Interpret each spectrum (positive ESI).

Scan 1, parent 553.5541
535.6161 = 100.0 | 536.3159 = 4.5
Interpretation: Reads as inorganic or metal-containing ion. This scan alone may not settle the call. Estimated probability 0.78. Retention 4043 s.

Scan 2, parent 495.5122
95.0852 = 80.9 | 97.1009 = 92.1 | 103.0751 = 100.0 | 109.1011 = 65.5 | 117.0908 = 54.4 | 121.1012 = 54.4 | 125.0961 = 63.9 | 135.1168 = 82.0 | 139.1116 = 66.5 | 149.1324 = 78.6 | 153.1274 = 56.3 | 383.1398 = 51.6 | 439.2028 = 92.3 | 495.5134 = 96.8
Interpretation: Tentative composition C33H67O2+. Estimated probability 0.59. Retention 4092 s.
Annotated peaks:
95.0852: C7H11+
97.1009: C7H13+
103.0751: C5H11O2+
109.1011: C8H13+
117.0908: C6H13O2+
121.1012: C9H13+
125.0961: C8H13O+
135.1168: C10H15+
139.1116: C9H15O+
149.1324: C11H17+
153.1274: C10H17O+
495.5134: C33H67O2+ precursor

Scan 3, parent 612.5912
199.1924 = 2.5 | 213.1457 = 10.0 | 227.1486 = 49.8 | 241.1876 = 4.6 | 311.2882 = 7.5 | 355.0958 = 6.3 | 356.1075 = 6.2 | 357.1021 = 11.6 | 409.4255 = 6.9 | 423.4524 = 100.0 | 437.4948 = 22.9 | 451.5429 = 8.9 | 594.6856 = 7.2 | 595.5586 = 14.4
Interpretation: The ion is C38H78NO4+. Retention 4079 s.

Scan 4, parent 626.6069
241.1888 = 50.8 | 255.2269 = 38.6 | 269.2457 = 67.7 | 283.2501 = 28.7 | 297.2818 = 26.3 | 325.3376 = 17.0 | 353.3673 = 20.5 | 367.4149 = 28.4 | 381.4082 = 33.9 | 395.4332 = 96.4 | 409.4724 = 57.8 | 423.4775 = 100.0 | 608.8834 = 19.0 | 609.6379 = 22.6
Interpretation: Tentative composition C39H80NO4+. Retention 4106 s.

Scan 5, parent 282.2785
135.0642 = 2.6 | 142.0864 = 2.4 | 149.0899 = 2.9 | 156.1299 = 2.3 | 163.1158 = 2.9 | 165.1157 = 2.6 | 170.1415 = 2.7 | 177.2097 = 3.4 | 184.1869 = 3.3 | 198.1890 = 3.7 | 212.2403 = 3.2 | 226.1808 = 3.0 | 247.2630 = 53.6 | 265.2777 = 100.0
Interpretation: Tentative composition C18H36NO+. Retention 4083 s.

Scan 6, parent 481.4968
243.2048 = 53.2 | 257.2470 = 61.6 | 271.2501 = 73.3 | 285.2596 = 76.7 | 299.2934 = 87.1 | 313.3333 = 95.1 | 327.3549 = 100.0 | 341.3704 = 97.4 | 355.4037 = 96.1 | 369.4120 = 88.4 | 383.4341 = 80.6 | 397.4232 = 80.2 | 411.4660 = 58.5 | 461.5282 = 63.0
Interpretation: Tentative composition C32H65O2+. This scan alone may not settle the call. Much of the strong signal is not assigned to this ion. Retention 4043 s.

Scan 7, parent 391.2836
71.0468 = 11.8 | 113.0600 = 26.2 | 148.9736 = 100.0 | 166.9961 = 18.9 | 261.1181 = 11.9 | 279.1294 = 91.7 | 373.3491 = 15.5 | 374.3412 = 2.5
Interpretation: Tentative composition C24H39O4+. This scan alone may not settle the call. Much of the strong signal is not assigned to this ion. Retention 4037 s.

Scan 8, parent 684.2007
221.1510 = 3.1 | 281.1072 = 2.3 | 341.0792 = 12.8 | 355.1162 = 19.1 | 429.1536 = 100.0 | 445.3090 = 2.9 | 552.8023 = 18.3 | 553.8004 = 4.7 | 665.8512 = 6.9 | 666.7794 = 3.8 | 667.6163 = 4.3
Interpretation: Reads as siloxane background ion. This scan alone may not settle the call. Estimated probability 0.93. Retention 4098 s.

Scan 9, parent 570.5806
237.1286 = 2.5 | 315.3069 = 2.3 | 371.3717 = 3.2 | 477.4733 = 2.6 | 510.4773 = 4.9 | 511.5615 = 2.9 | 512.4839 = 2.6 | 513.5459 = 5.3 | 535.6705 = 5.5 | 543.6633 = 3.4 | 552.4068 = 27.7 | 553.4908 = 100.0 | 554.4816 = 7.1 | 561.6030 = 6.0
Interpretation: Tentative composition C36H76NO3+. This scan alone may not settle the call. Retention 4044 s.

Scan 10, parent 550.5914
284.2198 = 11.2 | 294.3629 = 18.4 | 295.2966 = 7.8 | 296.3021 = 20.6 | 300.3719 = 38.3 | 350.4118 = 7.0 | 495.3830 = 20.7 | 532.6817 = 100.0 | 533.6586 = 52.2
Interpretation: Reads as inorganic or metal-containing ion. This scan alone may not settle the call. Estimated probability 0.75. Retention 4074 s.

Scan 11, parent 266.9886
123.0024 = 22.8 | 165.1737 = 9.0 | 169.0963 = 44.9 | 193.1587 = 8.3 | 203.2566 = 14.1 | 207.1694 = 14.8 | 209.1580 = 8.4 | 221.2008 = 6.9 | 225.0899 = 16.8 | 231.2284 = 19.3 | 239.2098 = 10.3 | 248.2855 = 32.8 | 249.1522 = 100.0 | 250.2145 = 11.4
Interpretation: Reads as inorganic or metal-containing ion. This scan alone may not settle the call. Estimated probability 0.78. Retention 4109 s.

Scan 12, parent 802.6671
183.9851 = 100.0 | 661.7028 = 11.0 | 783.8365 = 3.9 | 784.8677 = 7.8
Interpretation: Tentative composition C46H93NO7P+. This scan alone may not settle the call. Much of the strong signal is not assigned to this ion. Retention 4071 s.

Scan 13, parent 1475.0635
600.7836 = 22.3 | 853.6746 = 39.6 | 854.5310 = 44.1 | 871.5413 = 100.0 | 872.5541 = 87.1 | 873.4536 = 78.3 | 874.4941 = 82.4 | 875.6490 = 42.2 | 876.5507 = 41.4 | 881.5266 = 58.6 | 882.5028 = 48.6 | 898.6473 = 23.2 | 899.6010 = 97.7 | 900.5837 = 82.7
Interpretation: Tentative composition C81H154NO17P2+. This scan alone may not settle the call. Much of the strong signal is not assigned to this ion. Retention 4061 s.

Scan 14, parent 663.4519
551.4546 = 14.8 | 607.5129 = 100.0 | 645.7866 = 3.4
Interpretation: The ion is C42H64O4P+. This scan alone may not settle the call. Much of the strong signal is not assigned to this ion. Retention 4058 s.

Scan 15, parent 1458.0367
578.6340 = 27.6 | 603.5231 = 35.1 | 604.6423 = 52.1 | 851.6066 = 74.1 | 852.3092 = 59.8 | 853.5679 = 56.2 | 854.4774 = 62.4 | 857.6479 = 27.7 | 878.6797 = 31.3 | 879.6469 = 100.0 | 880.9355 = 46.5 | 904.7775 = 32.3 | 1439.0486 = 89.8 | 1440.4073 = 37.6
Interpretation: Tentative composition C81H151O17P2+. Another ion of the same compound would help confirm this. Much of the strong signal is not assigned to this ion. Retention 4065 s.

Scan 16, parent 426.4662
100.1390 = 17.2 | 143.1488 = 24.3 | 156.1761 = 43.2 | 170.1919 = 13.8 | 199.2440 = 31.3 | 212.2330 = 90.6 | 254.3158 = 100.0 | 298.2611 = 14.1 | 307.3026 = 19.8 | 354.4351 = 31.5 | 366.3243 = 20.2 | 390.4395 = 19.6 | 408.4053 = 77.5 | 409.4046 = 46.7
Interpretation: The ion is C28H60NO+. This scan alone may not settle the call. Retention 4090 s.

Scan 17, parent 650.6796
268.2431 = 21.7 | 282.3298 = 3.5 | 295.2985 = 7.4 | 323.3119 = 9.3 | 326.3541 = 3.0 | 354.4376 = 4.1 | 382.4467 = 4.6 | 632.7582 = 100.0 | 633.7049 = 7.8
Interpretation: The ion is C43H88NO2+. This scan alone may not settle the call. Much of the strong signal is not assigned to this ion. Retention 4068 s.

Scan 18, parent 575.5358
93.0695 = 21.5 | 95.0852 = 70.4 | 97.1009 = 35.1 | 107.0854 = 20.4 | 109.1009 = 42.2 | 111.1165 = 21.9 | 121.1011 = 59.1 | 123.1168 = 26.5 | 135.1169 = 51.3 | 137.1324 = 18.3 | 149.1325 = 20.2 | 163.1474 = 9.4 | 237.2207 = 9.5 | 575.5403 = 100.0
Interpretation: Tentative composition C36H72NaO3+. Another ion of the same compound would help confirm this. Estimated probability 0.72. Retention 4044 s.
Annotated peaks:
93.0695: C7H9+
95.0852: C7H11+
97.1009: C7H13+
107.0854: C8H11+
109.1009: C8H13+
111.1165: C8H15+
121.1011: C9H13+
123.1168: C9H15+
135.1169: C10H15+
137.1324: C10H17+
149.1325: C11H17+
163.1474: C12H19+
237.2207: C16H29O+
575.5403: C36H72NaO3+ precursor

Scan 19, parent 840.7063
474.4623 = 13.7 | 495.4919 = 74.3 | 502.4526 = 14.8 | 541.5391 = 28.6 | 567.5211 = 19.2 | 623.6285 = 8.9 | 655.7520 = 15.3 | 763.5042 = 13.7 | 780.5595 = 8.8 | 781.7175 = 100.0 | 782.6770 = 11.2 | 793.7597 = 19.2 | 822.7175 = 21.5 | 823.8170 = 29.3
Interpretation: Tentative composition C53H94NO6+. Retention 4104 s.

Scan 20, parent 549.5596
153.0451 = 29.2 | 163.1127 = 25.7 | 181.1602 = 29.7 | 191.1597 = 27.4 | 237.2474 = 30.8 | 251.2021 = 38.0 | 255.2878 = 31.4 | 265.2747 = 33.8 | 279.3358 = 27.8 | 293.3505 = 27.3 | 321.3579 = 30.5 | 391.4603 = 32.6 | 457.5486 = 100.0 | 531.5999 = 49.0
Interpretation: Tentative composition C37H73O2+. This scan alone may not settle the call. Retention 4091 s.

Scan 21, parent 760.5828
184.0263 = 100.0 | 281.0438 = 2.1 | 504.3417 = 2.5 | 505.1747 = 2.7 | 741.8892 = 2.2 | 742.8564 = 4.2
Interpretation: The ion is C42H83NO8P+. This scan alone may not settle the call. Much of the strong signal is not assigned to this ion. Retention 4118 s.

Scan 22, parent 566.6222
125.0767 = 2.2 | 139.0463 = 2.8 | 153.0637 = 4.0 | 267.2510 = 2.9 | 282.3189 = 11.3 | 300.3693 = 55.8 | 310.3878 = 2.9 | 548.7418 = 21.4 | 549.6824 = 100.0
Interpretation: Reads as inorganic or metal-containing ion. Estimated probability 0.80. Retention 4039 s.

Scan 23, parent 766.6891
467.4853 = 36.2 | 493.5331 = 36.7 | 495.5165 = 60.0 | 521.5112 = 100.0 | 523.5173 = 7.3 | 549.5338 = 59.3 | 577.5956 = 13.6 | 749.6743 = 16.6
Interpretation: The ion is C47H92NO6+. This scan alone may not settle the call. Retention 4114 s.

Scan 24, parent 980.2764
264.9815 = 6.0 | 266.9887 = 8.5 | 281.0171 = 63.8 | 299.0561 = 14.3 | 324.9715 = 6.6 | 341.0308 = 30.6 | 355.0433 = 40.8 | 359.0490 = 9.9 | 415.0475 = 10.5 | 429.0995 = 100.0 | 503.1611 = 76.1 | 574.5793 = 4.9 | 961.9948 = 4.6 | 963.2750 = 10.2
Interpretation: Reads as siloxane background ion. This scan alone may not settle the call. Estimated probability 0.93. Retention 4049 s.

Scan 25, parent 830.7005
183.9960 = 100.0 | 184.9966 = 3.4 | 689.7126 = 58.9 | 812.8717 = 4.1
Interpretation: Tentative composition C48H97NO7P+. This scan alone may not settle the call. Retention 4064 s.

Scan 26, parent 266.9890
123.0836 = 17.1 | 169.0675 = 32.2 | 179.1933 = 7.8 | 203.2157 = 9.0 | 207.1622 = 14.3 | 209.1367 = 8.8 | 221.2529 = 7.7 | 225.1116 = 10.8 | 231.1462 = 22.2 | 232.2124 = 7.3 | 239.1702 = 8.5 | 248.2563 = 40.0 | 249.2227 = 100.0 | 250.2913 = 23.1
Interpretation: Reads as inorganic or metal-containing ion. This scan alone may not settle the call. Estimated probability 0.78. Retention 4041 s.

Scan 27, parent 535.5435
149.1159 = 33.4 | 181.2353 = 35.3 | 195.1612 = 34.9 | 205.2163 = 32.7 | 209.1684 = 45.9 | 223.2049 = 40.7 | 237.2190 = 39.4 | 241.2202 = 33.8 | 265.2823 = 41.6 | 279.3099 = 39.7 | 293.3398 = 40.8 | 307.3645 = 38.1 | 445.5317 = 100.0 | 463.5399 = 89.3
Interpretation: Reads as inorganic or metal-containing ion. This scan alone may not settle the call. Estimated probability 0.78. Retention 4043 s.

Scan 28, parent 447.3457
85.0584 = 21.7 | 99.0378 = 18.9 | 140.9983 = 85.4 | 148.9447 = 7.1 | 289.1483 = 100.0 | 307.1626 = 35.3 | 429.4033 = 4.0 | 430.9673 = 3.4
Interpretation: Tentative composition C28H47O4+. This scan alone may not settle the call. Much of the strong signal is not assigned to this ion. Retention 4070 s.

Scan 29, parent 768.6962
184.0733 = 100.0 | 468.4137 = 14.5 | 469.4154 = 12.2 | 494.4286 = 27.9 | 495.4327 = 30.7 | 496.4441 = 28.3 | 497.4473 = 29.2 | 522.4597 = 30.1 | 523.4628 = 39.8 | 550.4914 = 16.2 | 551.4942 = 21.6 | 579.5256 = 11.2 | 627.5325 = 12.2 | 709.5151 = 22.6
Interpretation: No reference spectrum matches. Formula: undetermined. Retention 4122 s.

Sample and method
Sample origin: Homo sapiens
Instrument: LTQ Orbitrap Velos
Study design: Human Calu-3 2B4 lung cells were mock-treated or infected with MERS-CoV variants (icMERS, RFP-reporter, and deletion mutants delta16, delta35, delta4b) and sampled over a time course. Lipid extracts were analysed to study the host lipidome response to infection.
Treatment: MERS-CoV delta16 mutant infection
Material: Calu-3 2B4 cells
Time: 12 hours
Method: lipidomics, positive mode
Data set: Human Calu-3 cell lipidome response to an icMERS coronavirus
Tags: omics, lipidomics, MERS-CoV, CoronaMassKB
